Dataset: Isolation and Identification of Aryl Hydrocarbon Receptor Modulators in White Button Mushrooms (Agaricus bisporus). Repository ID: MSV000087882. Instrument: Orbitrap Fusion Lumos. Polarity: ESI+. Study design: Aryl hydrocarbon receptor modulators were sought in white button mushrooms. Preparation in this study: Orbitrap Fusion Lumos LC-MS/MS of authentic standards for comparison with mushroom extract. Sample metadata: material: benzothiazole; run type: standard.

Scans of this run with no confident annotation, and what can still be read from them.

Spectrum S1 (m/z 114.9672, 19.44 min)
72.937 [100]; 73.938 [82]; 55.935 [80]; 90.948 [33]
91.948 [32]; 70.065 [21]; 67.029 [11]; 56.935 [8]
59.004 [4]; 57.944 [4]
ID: Reads as inorganic or metal-containing ion.

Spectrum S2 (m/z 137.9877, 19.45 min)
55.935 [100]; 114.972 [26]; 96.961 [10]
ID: Reads as inorganic or metal-containing ion.

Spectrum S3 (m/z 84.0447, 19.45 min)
84.045 [100] [C4H6NO+ precursor]; 56.050 [60] [C3H6N+ (loss of CO)]; 57.053 [17]; 65.949 [6]
53.048 [5]; 52.052 [5]
ID: Ion formula C4H6NO+; adduct and structure open. A better scan would help confirm this.

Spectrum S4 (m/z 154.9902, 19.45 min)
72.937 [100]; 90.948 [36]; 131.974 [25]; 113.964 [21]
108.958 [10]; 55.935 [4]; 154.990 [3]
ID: Reads as inorganic or metal-containing ion.

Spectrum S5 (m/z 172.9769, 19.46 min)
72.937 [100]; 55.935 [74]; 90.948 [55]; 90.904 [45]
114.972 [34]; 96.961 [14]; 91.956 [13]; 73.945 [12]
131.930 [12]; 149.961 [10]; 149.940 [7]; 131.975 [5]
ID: Reads as inorganic or metal-containing ion.

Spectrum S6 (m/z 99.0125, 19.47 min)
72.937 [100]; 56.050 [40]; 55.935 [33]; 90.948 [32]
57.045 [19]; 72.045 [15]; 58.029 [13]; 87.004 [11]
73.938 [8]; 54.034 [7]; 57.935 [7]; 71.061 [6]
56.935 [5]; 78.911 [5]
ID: Low-mass fragments fit 54.034 C3H4N+.

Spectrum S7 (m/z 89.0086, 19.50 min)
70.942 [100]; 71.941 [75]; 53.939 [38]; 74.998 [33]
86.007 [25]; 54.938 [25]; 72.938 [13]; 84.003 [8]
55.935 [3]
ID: Reads as inorganic or metal-containing ion.

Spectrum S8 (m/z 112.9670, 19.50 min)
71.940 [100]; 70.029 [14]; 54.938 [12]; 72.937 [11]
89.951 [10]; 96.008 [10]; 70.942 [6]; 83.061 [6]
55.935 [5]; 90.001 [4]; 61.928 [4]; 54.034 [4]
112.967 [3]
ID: No confident match or formula.

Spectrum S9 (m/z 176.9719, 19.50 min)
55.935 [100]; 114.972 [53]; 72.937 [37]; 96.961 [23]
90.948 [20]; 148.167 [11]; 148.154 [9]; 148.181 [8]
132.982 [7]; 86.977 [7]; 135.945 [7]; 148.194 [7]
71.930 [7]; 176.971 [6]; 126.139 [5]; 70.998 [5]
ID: Reads as inorganic or metal-containing ion.

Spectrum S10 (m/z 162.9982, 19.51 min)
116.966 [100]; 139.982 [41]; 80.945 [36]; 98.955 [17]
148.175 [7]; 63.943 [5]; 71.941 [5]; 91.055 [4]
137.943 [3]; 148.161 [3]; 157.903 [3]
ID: Reads as inorganic or metal-containing ion.

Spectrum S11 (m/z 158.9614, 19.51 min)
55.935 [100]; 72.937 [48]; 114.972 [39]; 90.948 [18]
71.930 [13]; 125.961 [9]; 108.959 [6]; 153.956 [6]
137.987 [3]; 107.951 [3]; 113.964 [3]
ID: Reads as inorganic or metal-containing ion.

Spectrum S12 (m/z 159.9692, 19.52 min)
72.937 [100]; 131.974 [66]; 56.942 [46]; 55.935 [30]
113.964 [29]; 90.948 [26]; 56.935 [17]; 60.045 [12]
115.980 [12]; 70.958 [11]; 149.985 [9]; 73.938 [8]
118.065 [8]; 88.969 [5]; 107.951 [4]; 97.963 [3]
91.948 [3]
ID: Reads as inorganic or metal-containing ion.

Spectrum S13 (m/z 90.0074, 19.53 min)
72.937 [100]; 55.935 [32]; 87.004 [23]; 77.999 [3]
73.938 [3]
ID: Reads as inorganic or metal-containing ion.

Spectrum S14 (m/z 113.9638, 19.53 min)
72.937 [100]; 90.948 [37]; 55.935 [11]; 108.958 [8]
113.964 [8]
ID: Reads as inorganic or metal-containing ion.

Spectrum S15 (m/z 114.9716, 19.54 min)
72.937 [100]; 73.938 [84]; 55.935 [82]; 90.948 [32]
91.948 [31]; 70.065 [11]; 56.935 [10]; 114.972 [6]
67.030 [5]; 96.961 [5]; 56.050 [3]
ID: Reads as inorganic or metal-containing ion.

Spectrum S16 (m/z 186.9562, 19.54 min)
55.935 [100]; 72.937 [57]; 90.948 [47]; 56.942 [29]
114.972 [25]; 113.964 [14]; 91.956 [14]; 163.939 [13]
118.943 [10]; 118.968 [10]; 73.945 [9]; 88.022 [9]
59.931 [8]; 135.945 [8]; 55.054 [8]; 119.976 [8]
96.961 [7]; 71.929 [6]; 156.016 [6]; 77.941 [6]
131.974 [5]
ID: Reads as inorganic or metal-containing ion.
